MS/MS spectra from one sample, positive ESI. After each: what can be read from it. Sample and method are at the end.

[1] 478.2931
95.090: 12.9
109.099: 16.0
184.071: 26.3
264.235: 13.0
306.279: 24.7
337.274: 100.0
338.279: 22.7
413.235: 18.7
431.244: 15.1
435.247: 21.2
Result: Tentative composition C23H45NO7P+. Eluted at 6.3 min.
Assigned peaks: 306.279 = C20H36NO+ (loss of C3H9O6P); 337.274 = C21H37O3+ (loss of C2H8NO4P); 435.247 = C21H40O7P+ (loss of C2H5N)

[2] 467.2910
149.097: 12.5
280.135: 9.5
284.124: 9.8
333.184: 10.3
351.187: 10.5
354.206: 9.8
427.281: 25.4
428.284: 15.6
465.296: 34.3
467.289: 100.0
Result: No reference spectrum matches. Formula: undetermined. Low-mass fragments fit 149.097 C10H13O+. Eluted at 6.9 min.

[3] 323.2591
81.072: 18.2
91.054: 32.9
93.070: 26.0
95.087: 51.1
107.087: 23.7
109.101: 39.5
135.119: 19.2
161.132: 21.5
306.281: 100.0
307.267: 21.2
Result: Tentative composition C20H35O3+. Eluted at 7.2 min.
Assigned peaks: 91.054 = C7H7+; 93.070 = C7H9+; 95.087 = C7H11+; 109.101 = C8H13+; 161.132 = C12H17+ (loss of C8H18O3)

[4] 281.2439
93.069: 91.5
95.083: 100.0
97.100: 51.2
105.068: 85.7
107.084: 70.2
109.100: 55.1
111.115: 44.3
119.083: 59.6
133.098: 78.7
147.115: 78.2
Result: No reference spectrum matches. Formula: undetermined. Low-mass fragments fit 97.100 C7H13+. Eluted at 8.1 min.

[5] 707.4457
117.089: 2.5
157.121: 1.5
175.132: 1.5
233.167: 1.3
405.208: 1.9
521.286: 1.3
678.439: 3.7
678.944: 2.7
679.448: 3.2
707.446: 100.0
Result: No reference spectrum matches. Formula: undetermined. Precursor loses CO to 679.448. Eluted at 8.1 min.

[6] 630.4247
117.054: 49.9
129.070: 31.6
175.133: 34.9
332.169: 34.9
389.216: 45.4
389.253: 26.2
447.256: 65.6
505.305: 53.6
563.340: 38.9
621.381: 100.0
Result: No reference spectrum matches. Formula: undetermined. Low-mass fragments fit 129.070 C10H9+, 117.054 C5H9O3+. Eluted at 8.3 min.

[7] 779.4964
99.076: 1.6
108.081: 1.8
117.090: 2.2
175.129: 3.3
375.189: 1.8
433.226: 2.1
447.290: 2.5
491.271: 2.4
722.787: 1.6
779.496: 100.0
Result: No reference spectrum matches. Formula: undetermined. Low-mass fragments fit 108.081 C7H10N+. Eluted at 8.9 min.

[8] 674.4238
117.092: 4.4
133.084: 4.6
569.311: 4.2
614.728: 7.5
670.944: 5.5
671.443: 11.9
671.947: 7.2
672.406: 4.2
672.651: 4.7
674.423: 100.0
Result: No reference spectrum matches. Formula: undetermined. Low-mass fragments fit 117.092 C6H13O2+. Eluted at 8.9 min.

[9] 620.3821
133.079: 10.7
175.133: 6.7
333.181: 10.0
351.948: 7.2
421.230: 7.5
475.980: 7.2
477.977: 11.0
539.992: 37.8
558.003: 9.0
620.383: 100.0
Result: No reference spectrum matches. Formula: undetermined. Eluted at 8.9 min.

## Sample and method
Organism: Mus musculus
MS platform: maXis
Material: feces
Time: day of treatment: d4
Treatment stage: Treatment
Treatment: 2FL in drinking water
Method: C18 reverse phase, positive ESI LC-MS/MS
